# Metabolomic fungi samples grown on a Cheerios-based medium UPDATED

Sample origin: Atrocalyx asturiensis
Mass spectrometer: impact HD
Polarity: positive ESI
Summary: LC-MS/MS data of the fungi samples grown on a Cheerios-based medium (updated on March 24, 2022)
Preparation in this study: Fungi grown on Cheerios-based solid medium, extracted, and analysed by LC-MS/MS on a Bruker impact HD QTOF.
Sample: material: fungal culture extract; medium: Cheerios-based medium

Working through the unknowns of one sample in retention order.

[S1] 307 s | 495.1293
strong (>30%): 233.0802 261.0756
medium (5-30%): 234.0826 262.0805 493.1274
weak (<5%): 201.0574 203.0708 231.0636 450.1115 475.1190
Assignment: Ion formula probably C26H23O10+.
Peak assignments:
231.0636 C13H11O4+
233.0802 C13H13O4+
261.0756 C14H13O5+

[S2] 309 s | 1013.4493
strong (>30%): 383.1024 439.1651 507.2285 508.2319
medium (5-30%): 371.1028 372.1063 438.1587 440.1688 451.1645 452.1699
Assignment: Ion formula probably C64H61N4O8+. This scan alone may not settle the call.
Peak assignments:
438.1587 C30H20N3O+

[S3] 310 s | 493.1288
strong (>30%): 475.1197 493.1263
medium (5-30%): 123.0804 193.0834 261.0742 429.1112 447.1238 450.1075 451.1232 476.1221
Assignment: Ion formula probably C30H21O7+.

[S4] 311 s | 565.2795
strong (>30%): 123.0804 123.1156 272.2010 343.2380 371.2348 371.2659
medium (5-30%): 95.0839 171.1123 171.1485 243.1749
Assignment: Fragments with one fitting formula: 123.1156 C9H15+, 123.0804 C8H11O+. No formula scored well. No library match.

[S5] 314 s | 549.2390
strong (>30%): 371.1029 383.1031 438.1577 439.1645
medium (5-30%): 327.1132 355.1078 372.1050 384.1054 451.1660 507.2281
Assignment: Likely formula C34H32N2O5 ([M+H]+, ion C34H33N2O5+). Likely class: Indoles and derivatives. This ion alone may not settle the call.
Peak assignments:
383.1031 C23H15N2O4+
451.1660 C33H23O2+ (CH10N2O3 lost)
507.2281 C32H31N2O4+ (C2H2O lost)

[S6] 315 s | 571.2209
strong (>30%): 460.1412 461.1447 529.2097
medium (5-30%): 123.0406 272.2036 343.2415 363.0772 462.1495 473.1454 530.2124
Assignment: Likely formula C34H32N2O5 ([M+Na]+, ion C34H32N2NaO5+). Likely class: Indoles and derivatives.
Structure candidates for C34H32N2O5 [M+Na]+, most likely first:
C=CC(C)(C)n1cc(C2=C(O)C(=O)C(c3c(CC=C(C)C)[nH]c4ccccc34)=C(OC(C)=O)C2=O)c2ccccc21 14%
Asterriquinone SU-5500, CC(=O)OC1=C(c2c(CC=C(C)C)[nH]c3ccccc23)C(=O)C(O)=C(c2c(CC=C(C)C)[nH]c3ccccc23)C1=O 5%
ARQ monoacetate, C=CC(C)(C)n1cc(C2=C(O)C(=O)C(c3cn(C(C)(C)C=C)c4ccccc34)=C(OC(C)=O)C2=O)c2ccccc21 5%
C=CC(C)(C)n1cc(C2=C(OC(C)=O)C(=O)C(c3c[nH]c4c(CC=C(C)C)cccc34)=C(O)C2=O)c2ccccc21 (in silico) 4%
none of these 72%

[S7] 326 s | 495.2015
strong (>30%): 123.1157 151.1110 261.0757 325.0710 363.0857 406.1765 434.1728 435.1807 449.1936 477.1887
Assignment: Losses from the precursor: H2O to 477.1887, CH2O2 to 449.1936. Fragments with one fitting formula: 123.1157 C9H15+. Tentative formulas, best first: C29H27N4O4+, score 0.12. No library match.

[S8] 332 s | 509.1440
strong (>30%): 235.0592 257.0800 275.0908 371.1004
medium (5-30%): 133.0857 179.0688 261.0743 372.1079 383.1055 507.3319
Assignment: Ion formula probably C27H25O10+.
Peak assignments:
133.0857 C6H13O3+
179.0688 C10H11O3+
235.0592 C12H11O5+
257.0800 C15H13O4+
261.0743 C14H13O5+
275.0908 C15H15O5+
Structure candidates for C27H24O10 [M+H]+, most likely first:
Neofusnaphthoquinone A, CCc1c(OC)cc2c(c1O)C(O)=C(C(C)c1c(OC)cc3c(c1O)C(=O)C=C(OC)C3=O)C(=O)C2=O 26%
none of these 74%

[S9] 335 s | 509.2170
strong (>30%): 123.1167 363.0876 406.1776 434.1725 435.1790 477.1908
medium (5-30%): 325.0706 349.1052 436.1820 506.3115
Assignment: Ion formula probably C29H33O8+.
Peak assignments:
123.1167 C9H15+
325.0706 C18H13O6+
349.1052 C21H17O5+
406.1776 C25H26O5+•
434.1725 C26H26O6+•
435.1790 C26H27O6+ (C3H6O2 lost)
477.1908 C28H29O7+ (CH4O lost)

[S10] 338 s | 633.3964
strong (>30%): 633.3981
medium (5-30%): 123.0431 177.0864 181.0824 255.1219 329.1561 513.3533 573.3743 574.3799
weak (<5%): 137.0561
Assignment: Ion formula probably C34H58NaO9+.
Peak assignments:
137.0561 C6H10NaO2+
177.0864 C9H14NaO2+
181.0824 C8H14NaO3+
255.1219 C13H19O5+
633.3981 C34H58NaO9+ precursor

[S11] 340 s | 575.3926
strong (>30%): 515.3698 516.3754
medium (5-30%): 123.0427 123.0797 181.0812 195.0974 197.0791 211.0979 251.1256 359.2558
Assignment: Ion formula probably C32H56NaO7+.
Peak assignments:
123.0797 C8H11O+
181.0812 C8H14NaO3+
195.0974 C9H16NaO3+
197.0791 C10H13O4+

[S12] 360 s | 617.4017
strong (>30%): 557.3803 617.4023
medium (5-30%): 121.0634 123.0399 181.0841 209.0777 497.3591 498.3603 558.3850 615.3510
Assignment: Ion formula probably C34H58NaO8+.
Peak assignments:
121.0634 C8H9O+
181.0841 C10H13O3+
209.0777 C9H14NaO4+
617.4023 C34H58NaO8+ precursor

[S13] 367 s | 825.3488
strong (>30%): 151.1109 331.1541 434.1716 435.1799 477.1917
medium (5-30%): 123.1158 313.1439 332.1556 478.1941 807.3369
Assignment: Losses from the precursor: H2O to 807.3369. Fragments with one fitting formula: 123.1158 C9H15+. No formula scored well. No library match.

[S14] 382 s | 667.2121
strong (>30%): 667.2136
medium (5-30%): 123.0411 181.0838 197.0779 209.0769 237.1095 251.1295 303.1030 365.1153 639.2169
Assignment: No formula scored well. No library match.

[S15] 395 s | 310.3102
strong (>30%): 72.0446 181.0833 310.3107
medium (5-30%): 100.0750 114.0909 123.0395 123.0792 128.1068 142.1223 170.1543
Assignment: Ion formula probably C20H40NO+.
Peak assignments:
72.0446 C3H6NO+
100.0750 C5H10NO+
114.0909 C6H12NO+
123.0792 C8H11O+
128.1068 C7H14NO+
142.1223 C8H16NO+
310.3107 C20H40NO+ precursor

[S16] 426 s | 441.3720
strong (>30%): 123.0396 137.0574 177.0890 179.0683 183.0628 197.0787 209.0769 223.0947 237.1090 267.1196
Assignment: Ion formula probably C30H49O2+. Some main peaks are unassigned, so the spectrum may be mixed.
